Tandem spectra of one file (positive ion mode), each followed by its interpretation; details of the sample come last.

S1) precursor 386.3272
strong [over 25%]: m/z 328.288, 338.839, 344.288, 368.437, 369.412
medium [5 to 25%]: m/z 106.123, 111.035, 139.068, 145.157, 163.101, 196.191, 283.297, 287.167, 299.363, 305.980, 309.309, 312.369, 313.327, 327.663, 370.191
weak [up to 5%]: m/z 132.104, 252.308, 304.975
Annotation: Best ion formula, uncertain: C22H44NO4+. This scan alone may not settle the call. Much of the strong signal is not assigned to this ion. RT = 10.1 min

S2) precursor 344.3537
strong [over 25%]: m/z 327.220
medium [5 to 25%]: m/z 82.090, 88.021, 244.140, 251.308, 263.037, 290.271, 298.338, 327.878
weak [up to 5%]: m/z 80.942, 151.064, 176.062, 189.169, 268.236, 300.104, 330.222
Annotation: Best ion formula, uncertain: C21H46NO2+. Much of the strong signal is not assigned to this ion. RT = 10.1 min

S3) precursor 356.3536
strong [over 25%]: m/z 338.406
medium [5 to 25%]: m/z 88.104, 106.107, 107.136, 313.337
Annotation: Composition C22H46NO2+; not identified further. Much of the strong signal is not assigned to this ion. RT = 10.2 min

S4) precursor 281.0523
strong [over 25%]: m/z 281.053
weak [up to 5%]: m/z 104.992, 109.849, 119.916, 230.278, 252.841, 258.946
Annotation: Likely inorganic or metal-containing ion. Confidence 0.65. RT = 10.2 min

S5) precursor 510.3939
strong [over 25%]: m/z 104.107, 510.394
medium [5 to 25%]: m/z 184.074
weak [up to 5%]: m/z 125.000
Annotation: Likely the lipid LPC O-18:0 (C26H56NO6P, [M+H]+). Confidence 0.75. RT = 10.2 min.
Peak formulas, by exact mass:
  510.394 precursor
  184.074 C5H15NO4P+
  104.107 C5H14NO+

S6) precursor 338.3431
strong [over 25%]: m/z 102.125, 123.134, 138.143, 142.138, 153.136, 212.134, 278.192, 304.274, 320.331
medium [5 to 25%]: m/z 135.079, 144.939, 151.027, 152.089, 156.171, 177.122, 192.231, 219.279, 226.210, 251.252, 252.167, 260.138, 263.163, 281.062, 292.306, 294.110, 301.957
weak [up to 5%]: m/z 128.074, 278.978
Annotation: Best ion formula, uncertain: C22H44NO+. Much of the strong signal is not assigned to this ion. RT = 10.2 min

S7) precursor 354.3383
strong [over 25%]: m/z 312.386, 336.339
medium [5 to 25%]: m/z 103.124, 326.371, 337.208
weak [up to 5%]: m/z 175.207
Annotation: Best ion formula, uncertain: C22H44NO2+. This scan alone may not settle the call. Much of the strong signal is not assigned to this ion. RT = 10.2 min

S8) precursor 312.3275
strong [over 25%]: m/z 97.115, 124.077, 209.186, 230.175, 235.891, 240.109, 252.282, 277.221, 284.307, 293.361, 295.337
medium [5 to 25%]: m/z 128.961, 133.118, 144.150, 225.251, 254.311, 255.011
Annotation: Best ion formula, uncertain: C20H42NO+. This scan alone may not settle the call. Much of the strong signal is not assigned to this ion. RT = 10.2 min

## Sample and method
Sample origin: Homo sapiens
Instrument: LTQ Orbitrap Velos
Preparation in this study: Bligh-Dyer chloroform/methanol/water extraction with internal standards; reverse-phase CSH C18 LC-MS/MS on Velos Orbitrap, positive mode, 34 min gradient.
Treatment: viral protein NSP1 plasmid
Material: cells
Strain: HEK293T
Time: 48 h
Study: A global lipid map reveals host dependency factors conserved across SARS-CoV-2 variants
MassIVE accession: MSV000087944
